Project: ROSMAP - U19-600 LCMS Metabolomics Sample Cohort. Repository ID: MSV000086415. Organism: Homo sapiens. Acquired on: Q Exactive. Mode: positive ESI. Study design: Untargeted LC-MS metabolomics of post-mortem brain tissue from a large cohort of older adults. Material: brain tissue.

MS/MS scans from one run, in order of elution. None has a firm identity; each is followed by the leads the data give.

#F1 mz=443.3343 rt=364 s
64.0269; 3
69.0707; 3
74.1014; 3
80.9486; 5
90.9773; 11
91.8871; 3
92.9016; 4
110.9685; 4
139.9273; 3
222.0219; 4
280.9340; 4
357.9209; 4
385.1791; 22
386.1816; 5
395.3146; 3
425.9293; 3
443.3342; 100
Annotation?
Ion formula C23H48NaO6+; adduct and structure open. Another ion of the same compound would help confirm this.

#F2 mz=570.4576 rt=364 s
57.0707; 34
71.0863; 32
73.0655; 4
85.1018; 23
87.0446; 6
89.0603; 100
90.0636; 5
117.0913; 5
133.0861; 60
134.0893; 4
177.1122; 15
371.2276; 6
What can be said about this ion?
Tentatively CCCCCCCCCCCCCOCCOCCOCCOCCOCCOCCOCCOCCO or a related isomer (C29H60O9, [M+NH4]+). Class: Organooxygen compounds.
Ranked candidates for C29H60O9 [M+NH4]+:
- CCCCCCCCCCCCCOCCOCCOCCOCCOCCOCCOCCOCCO (0.41)
- CC(C)CCCCCCCCCCOCCOCCOCCOCCOCCOCCOCCOCCO (0.10)
- something else (0.49)
Annotated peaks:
- 57.0707 C4H9+
- 71.0863 C5H11+
- 85.1018 C6H13+
- 87.0446 C4H7O2+
- 89.0603 C4H9O2+
- 117.0913 C6H13O2+
- 133.0861 C6H13O3+
- 177.1122 C8H17O4+

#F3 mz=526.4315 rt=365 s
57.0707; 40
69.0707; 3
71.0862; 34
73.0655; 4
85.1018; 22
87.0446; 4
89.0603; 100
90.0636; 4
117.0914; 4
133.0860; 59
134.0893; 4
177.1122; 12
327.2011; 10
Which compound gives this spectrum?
Tentatively CCCCCCCCCCCCCOCCOCCOCCOCCOCCOCCOCCO or a related isomer (C27H56O8, [M+NH4]+). Class: Organooxygen compounds.
Ranked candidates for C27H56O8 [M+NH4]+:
- CCCCCCCCCCCCCOCCOCCOCCOCCOCCOCCOCCO (0.69)
- CC(C)CCCCCCCCCCOCCOCCOCCOCCOCCOCCOCCO (0.04)
- something else (0.27)
Annotated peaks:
- 57.0707 C4H9+
- 71.0862 C5H11+
- 85.1018 C6H13+
- 87.0446 C4H7O2+
